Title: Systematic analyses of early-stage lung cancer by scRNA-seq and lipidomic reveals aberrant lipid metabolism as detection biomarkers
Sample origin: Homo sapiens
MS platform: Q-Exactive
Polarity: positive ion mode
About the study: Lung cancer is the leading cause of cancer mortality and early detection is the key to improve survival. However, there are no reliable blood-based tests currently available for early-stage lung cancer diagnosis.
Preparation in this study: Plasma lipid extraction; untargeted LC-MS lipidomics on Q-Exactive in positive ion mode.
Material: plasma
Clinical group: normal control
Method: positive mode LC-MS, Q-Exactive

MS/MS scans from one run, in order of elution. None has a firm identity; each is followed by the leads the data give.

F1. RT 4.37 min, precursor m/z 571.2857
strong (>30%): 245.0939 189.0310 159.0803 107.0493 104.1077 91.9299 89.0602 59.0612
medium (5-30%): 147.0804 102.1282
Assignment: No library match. Ranked ion formulas (unconfirmed): C27H43N2O11+ (score 0.20, explains 87%). Low-mass fragments fit 104.1077 C5H14NO+, 102.1282 C6H16N+, 89.0602 C4H9O2+, 59.0612 C2H7N2+. Possible markers: 104.1077 (choline), 89.0602 (polyethylene glycol unit).

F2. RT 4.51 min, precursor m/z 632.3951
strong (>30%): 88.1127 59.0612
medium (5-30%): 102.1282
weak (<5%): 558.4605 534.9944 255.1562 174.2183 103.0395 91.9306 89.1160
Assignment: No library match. Formula: undetermined. Low-mass fragments fit 102.1282 C6H16N+, 88.1127 C5H14N+, 59.0612 C2H7N2+.

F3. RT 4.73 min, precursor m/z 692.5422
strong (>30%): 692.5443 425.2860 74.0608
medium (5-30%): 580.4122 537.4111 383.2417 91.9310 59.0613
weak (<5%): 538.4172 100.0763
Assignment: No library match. Formula: undetermined. Low-mass fragments fit 74.0608 C3H8NO+, 59.0613 C2H7N2+.

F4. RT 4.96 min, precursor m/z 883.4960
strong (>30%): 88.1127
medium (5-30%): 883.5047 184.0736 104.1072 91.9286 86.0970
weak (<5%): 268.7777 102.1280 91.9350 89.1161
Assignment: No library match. Formula: undetermined. Low-mass fragments fit 104.1072 C5H14NO+, 88.1127 C5H14N+, 86.0970 C5H12N+.

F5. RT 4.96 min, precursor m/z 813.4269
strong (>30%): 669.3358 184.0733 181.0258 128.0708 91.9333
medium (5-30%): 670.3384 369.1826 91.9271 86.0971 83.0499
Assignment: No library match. Formula: undetermined. Low-mass fragments fit 86.0971 C5H12N+.

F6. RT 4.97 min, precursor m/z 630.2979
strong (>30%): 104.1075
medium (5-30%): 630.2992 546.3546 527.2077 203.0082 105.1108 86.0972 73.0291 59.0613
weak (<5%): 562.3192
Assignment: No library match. Formula: undetermined. Low-mass fragments fit 104.1075 C5H14NO+, 86.0972 C5H12N+, 73.0291 C3H5O2+, 59.0613 C2H7N2+. Possible markers: 104.1075 (choline).

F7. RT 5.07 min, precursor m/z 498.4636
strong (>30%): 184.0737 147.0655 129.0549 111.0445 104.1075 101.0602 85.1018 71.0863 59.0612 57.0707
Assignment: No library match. Ranked ion formulas (unconfirmed): C29H60N3O3+ (score 0.14, explains 90%). Low-mass fragments fit 104.1075 C5H14NO+, 85.1018 C6H13+, 71.0863 C5H11+, 59.0612 C2H7N2+, 57.0707 C4H9+. Possible markers: 104.1075 (choline).

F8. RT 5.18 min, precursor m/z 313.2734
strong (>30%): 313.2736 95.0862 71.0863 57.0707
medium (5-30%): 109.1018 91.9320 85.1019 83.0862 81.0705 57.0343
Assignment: Probably MG 16:0, C19H38O4, as [M+H-H2O]+.
Peak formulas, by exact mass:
- 313.2736 = precursor
- 109.1018 = C8H13+
- 95.0862 = C7H11+
- 85.1019 = C6H13+
- 83.0862 = C6H11+
- 81.0705 = C6H9+
- 71.0863 = C5H11+
- 57.0707 = C4H9+
- 57.0343 = C3H5O+

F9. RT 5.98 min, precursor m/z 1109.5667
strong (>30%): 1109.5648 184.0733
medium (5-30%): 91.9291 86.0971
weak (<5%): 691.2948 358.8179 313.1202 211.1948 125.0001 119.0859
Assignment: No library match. Formula: undetermined. Low-mass fragments fit 119.0859 C9H11+, 86.0971 C5H12N+.

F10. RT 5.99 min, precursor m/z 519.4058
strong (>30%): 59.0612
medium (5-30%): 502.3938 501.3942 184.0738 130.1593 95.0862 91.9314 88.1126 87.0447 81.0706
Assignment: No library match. Formula: undetermined. Low-mass fragments fit 130.1593 C8H20N+, 95.0862 C7H11+, 88.1126 C5H14N+, 87.0447 C4H7O2+, 81.0706 C6H9+, 59.0612 C2H7N2+.

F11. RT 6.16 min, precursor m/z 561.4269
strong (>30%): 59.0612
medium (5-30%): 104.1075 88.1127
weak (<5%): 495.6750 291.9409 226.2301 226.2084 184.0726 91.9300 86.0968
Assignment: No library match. Ranked ion formulas (unconfirmed): C33H57N2O5+ (score 0.19, explains 75%). Low-mass fragments fit 104.1075 C5H14NO+, 88.1127 C5H14N+, 59.0612 C2H7N2+. Possible markers: 104.1075 (choline).

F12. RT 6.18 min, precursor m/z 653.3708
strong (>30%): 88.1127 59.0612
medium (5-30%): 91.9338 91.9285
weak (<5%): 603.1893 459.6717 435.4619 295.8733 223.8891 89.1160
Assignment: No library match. Formula: undetermined. Low-mass fragments fit 88.1127 C5H14N+, 59.0612 C2H7N2+.

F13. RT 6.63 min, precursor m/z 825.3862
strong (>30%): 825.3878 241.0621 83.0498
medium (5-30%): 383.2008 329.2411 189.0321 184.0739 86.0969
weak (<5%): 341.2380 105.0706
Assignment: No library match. Formula: undetermined. Low-mass fragments fit 105.0706 C8H9+, 86.0969 C5H12N+.

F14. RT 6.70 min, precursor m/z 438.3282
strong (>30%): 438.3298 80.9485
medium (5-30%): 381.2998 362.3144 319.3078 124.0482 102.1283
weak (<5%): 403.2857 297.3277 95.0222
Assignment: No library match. Formula: undetermined. Low-mass fragments fit 102.1283 C6H16N+.

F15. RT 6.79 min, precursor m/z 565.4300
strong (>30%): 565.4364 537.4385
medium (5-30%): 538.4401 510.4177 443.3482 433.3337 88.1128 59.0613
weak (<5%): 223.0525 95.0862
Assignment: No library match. Formula: undetermined. Precursor loses CO to 537.4385. Low-mass fragments fit 95.0862 C7H11+, 88.1128 C5H14N+, 59.0613 C2H7N2+.

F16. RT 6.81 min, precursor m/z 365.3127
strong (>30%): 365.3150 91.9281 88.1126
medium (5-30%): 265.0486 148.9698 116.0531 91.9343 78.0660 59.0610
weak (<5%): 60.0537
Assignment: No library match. Formula: undetermined. Low-mass fragments fit 88.1126 C5H14N+, 59.0610 C2H7N2+.

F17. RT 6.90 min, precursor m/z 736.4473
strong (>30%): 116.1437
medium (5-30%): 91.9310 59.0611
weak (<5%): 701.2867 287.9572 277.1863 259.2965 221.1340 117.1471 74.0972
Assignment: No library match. Formula: undetermined. Low-mass fragments fit 116.1437 C7H18N+, 59.0611 C2H7N2+.

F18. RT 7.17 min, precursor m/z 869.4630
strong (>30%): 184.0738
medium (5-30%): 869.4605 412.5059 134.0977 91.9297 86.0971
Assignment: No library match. Formula: undetermined. Low-mass fragments fit 134.0977 C9H12N+, 86.0971 C5H12N+.

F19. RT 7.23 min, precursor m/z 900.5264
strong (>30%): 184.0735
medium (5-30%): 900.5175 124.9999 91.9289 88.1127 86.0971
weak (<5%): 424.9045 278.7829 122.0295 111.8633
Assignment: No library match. Formula: undetermined. Low-mass fragments fit 88.1127 C5H14N+, 86.0971 C5H12N+.

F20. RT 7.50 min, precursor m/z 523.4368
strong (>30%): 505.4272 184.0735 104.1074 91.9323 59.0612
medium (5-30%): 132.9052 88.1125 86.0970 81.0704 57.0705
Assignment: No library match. Formula: undetermined. Precursor loses H2O to 505.4272. Low-mass fragments fit 104.1074 C5H14NO+, 88.1125 C5H14N+, 86.0970 C5H12N+, 81.0704 C6H9+, 59.0612 C2H7N2+, 57.0705 C4H9+. Possible markers: 104.1074 (choline).

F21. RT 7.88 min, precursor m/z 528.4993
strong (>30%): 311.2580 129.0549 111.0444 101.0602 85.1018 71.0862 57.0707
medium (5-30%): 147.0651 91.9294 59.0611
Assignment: C32H66NO4+; most likely C32H62O4 as [M+NH4]+. No structure assigned.
Candidates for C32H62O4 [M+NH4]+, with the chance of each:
- bis(11-methyldodecyl) hexanedioate, CC(C)CCCCCCCCCCOC(=O)CCCCC(=O)OCCCCCCCCCCC(C)C: 0.16
- ditridecyl hexanedioate, CCCCCCCCCCCCCOC(=O)CCCCC(=O)OCCCCCCCCCCCCC: 0.12
- none of these: 0.72
Peak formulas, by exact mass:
- 147.0651 = C6H11O4+
- 129.0549 = C6H9O3+
- 111.0444 = C6H7O2+
- 101.0602 = C5H9O2+
- 85.1018 = C6H13+
- 71.0862 = C5H11+
- 57.0707 = C4H9+

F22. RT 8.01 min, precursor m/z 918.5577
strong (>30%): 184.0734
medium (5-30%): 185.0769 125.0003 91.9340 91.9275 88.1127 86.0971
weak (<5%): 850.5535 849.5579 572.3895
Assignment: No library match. Formula: undetermined. Low-mass fragments fit 88.1127 C5H14N+, 86.0971 C5H12N+.

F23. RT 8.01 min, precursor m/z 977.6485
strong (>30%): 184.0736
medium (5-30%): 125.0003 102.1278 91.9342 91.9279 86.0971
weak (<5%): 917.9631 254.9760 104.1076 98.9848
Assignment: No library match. Formula: undetermined. Low-mass fragments fit 102.1278 C6H16N+, 86.0971 C5H12N+.

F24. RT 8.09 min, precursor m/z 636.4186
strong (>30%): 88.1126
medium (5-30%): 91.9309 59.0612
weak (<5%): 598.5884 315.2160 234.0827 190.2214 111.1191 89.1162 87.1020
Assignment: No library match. Formula: undetermined. Low-mass fragments fit 88.1126 C5H14N+, 59.0612 C2H7N2+.

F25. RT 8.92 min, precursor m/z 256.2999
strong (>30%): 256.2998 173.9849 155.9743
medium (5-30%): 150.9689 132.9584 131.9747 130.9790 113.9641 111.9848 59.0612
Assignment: Best ion formula, uncertain: C17H38N+. Much of the strong signal is not assigned to this ion.

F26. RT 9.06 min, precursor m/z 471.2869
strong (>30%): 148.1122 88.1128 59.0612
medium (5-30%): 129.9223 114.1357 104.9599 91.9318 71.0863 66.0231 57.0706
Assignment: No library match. Ranked ion formulas (unconfirmed): C27H39N2O5+ (score 0.13, explains 69%); C24H43N2O5S+ (score 0.09, explains 69%). Low-mass fragments fit 88.1128 C5H14N+, 71.0863 C5H11+, 59.0612 C2H7N2+, 57.0706 C4H9+.

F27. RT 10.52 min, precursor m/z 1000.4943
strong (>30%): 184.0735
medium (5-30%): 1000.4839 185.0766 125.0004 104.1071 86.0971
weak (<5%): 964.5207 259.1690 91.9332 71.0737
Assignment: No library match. Formula: undetermined. Low-mass fragments fit 104.1071 C5H14NO+, 86.0971 C5H12N+.

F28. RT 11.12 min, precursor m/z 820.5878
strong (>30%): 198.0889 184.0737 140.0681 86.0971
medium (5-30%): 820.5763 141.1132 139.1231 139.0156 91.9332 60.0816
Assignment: Best ion formula, uncertain: C47H83NO8P+.
Peak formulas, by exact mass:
- 198.0889 = C6H17NO4P+
- 139.0156 = C3H8O4P+
- 86.0971 = C5H12N+
- 60.0816 = C3H10N+

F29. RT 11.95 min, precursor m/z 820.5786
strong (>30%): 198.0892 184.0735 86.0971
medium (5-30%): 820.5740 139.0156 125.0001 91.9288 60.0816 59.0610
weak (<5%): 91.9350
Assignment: Best ion formula, uncertain: C47H83NO8P+.
Peak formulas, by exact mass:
- 198.0892 = C6H17NO4P+
- 139.0156 = C3H8O4P+
- 125.0001 = C2H6O4P+
- 86.0971 = C5H12N+
- 60.0816 = C3H10N+

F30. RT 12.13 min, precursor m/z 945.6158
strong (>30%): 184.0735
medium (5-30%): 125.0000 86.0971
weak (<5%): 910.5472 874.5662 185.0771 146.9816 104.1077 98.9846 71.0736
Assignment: Best ion formula, uncertain: C48H90N4O10PS+.
Peak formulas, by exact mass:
- 125.0000 = C2H6O4P+
- 86.0971 = C5H12N+

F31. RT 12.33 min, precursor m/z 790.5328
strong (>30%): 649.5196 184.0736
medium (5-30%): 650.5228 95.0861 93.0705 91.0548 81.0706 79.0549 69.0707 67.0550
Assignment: Best ion formula, uncertain: C45H77NO8P+. Class: Glycerophospholipids.
Peak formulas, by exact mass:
- 95.0861 = C7H11+
- 93.0705 = C7H9+
- 91.0548 = C7H7+
- 81.0706 = C6H9+
- 79.0549 = C6H7+
- 69.0707 = C5H9+
- 67.0550 = C5H7+

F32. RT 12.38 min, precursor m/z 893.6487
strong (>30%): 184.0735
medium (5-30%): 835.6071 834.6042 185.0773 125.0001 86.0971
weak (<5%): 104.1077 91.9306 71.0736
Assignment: Best ion formula, uncertain: C51H91NO9P+.

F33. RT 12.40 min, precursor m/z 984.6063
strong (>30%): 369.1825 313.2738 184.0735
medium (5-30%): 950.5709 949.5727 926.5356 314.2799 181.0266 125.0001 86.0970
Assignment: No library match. Formula: undetermined. Precursor loses H2O + NH3 to 949.5727. Low-mass fragments fit 86.0970 C5H12N+.

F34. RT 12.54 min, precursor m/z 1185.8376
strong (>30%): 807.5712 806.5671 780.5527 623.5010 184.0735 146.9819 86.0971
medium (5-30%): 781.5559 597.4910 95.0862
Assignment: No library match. Formula: undetermined. Low-mass fragments fit 95.0862 C7H11+, 86.0971 C5H12N+.
